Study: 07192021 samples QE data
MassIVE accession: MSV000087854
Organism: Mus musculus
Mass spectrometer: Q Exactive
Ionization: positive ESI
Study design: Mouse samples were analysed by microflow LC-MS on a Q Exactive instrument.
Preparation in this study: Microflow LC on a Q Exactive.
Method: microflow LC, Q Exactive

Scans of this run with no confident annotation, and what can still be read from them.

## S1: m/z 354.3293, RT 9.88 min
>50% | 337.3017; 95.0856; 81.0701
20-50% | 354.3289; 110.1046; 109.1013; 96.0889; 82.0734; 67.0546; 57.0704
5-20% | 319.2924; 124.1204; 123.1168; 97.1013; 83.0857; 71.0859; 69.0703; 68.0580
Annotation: Mass differences fit NH3 to 337.3017, H2O + NH3 to 319.2924. By mass alone: 123.1168 C9H15+, 109.1013 C8H13+, 97.1013 C7H13+, 95.0856 C7H11+, 83.0857 C6H11+, 81.0701 C6H9+, 71.0859 C5H11+, 69.0703 C5H9+, 67.0546 C5H7+, 57.0704 C4H9+.

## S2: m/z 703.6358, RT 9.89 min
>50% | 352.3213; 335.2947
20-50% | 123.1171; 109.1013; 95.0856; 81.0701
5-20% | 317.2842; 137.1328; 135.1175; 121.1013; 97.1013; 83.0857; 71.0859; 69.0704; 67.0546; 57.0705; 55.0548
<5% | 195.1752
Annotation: Tentative composition C44H83N2O4+. Estimated probability 0.51.
Peak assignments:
- 352.3213: C22H42NO2+
- 335.2947: C22H39O2+
- 317.2842: C22H37O+
- 195.1752: C13H23O+
- 137.1328: C10H17+
- 135.1175: C10H15+
- 123.1171: C9H15+
- 121.1013: C9H13+
- 109.1013: C8H13+
- 97.1013: C7H13+
- 95.0856: C7H11+
- 83.0857: C6H11+
- 81.0701: C6H9+
- 71.0859: C5H11+
- 69.0704: C5H9+
- 67.0546: C5H7+
- 57.0705: C4H9+
- 55.0548: C4H7+

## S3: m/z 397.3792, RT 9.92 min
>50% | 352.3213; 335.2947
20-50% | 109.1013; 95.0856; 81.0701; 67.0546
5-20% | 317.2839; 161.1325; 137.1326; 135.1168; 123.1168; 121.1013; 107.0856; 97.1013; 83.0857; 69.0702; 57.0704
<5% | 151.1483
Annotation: Ion formula C24H49N2O2+; adduct and structure open. This ion alone may not settle the call. Estimated probability 0.93.
Peak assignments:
- 352.3213: C22H42NO2+ (loss of C2H7N)
- 161.1325: C12H17+
- 151.1483: C11H19+
- 137.1326: C10H17+
- 135.1168: C10H15+
- 123.1168: C9H15+
- 121.1013: C9H13+
- 109.1013: C8H13+
- 107.0856: C8H11+
- 97.1013: C7H13+
- 95.0856: C7H11+
- 83.0857: C6H11+
- 81.0701: C6H9+
- 69.0702: C5H9+
- 67.0546: C5H7+
- 57.0704: C4H9+

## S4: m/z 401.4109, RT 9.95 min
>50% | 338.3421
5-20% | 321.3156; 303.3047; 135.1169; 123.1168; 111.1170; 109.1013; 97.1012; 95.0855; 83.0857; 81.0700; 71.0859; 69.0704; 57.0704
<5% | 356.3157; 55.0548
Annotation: Tentative composition C24H53N2O2+. Estimated probability 0.51.
Peak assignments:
- 338.3421: C22H44NO+ (loss of C2H9NO)
- 135.1169: C10H15+
- 123.1168: C9H15+
- 111.1170: C8H15+
- 109.1013: C8H13+
- 97.1012: C7H13+
- 95.0855: C7H11+
- 83.0857: C6H11+
- 81.0700: C6H9+
- 71.0859: C5H11+
- 69.0704: C5H9+
- 57.0704: C4H9+
- 55.0548: C4H7+

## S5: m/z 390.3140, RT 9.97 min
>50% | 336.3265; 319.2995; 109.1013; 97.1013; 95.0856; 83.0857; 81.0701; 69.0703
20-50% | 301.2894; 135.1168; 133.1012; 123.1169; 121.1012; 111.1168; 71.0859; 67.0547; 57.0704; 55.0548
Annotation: By mass alone: 135.1168 C10H15+, 133.1012 C10H13+, 123.1169 C9H15+, 121.1012 C9H13+, 111.1168 C8H15+, 109.1013 C8H13+, 97.1013 C7H13+, 95.0856 C7H11+, 83.0857 C6H11+, 81.0701 C6H9+, 71.0859 C5H11+, 69.0703 C5H9+, 67.0547 C5H7+, 57.0704 C4H9+, 55.0548 C4H7+.

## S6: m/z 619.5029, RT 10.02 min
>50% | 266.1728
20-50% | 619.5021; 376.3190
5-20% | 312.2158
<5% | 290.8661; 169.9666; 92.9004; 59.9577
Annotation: Tentative composition C35H68N2NaO5+. This ion alone may not settle the call. Estimated probability 0.85.
Peak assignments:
- 619.5021: precursor
- 376.3190: C22H43NNaO2+
- 312.2158: C15H31NNaO4+
- 266.1728: C13H25NNaO3+

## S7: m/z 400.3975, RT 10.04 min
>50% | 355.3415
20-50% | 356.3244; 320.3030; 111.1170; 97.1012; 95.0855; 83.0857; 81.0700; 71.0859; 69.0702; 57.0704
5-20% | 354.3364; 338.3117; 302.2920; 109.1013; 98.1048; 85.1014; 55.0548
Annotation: By mass alone: 111.1170 C8H15+, 109.1013 C8H13+, 97.1012 C7H13+, 95.0855 C7H11+, 85.1014 C6H13+, 83.0857 C6H11+, 81.0700 C6H9+, 71.0859 C5H11+, 69.0702 C5H9+, 57.0704 C4H9+, 55.0548 C4H7+.

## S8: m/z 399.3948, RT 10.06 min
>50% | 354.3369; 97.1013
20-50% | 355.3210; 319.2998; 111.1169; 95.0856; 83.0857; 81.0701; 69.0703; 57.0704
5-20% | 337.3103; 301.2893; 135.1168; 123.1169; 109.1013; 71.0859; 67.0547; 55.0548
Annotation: Mass differences fit C2H7N to 354.3369. By mass alone: 135.1168 C10H15+, 123.1169 C9H15+, 111.1169 C8H15+, 109.1013 C8H13+, 97.1013 C7H13+, 95.0856 C7H11+, 83.0857 C6H11+, 81.0701 C6H9+, 71.0859 C5H11+, 69.0703 C5H9+, 67.0547 C5H7+, 57.0704 C4H9+, 55.0548 C4H7+.
